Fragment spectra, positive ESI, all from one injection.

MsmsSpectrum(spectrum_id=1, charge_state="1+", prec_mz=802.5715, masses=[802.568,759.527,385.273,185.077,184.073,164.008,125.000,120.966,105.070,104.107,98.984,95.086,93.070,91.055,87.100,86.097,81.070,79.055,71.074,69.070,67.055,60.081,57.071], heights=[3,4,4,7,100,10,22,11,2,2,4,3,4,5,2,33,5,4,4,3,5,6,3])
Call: Ion formula probably C45H82NNaO7P+. Class: Glycerophospholipids. Another ion of the same compound would help confirm this. Observed at 4.7 min.
Fragment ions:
- 60.081 C3H10N+
- 67.055 C5H7+
- 79.055 C6H7+
- 81.070 C6H9+
- 86.097 C5H12N+
- 91.055 C7H7+
- 164.008 C2H8NNaO4P+
- 802.568 C45H82NNaO7P+ precursor

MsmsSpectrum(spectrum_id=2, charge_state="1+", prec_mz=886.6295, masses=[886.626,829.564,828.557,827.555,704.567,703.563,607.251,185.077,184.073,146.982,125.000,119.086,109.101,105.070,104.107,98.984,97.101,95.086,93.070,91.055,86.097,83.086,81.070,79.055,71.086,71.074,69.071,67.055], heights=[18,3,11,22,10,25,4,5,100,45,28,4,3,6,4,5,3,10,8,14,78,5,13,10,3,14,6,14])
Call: Ion formula probably C50H90NNaO8P+. Observed at 4.7 min.
Fragment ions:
- 67.055 C5H7+
- 69.071 C5H9+
- 79.055 C6H7+
- 81.070 C6H9+
- 83.086 C6H11+
- 86.097 C5H12N+
- 91.055 C7H7+
- 93.070 C7H9+
- 95.086 C7H11+
- 105.070 C8H9+
- 119.086 C9H11+
- 146.982 C2H5NaO4P+
- 827.555 C47H81NaO8P+ (C3H9N lost)
- 828.557 C46H80NNaO8P+ (C4H10 lost)
- 886.626 C50H90NNaO8P+ precursor

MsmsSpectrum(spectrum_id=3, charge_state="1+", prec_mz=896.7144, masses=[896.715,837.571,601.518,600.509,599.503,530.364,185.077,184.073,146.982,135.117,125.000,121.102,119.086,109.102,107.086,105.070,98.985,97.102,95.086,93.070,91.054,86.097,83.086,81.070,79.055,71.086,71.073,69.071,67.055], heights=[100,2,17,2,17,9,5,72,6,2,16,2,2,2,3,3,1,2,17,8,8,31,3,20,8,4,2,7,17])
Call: Ion formula probably C52H99NO8P+. Another ion of the same compound would help confirm this. Observed at 4.7 min.
Fragment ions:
- 67.055 C5H7+
- 69.071 C5H9+
- 71.086 C5H11+
- 79.055 C6H7+
- 81.070 C6H9+
- 86.097 C5H12N+
- 91.054 C7H7+
- 93.070 C7H9+
- 95.086 C7H11+
- 125.000 C2H6O4P+
- 184.073 C5H15NO4P+
- 530.364 C28H53NO6P+
- 599.503 C39H67O4+
- 601.518 C39H69O4+
- 896.715 C52H99NO8P+ precursor

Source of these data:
Species: Mus musculus
Acquired on: Q Exactive Plus
Health: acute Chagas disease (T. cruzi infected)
Intestine segment position: A
Treatment: carnitine
Material: large intestine tissue
Time: 10 days of treatment
Dataset: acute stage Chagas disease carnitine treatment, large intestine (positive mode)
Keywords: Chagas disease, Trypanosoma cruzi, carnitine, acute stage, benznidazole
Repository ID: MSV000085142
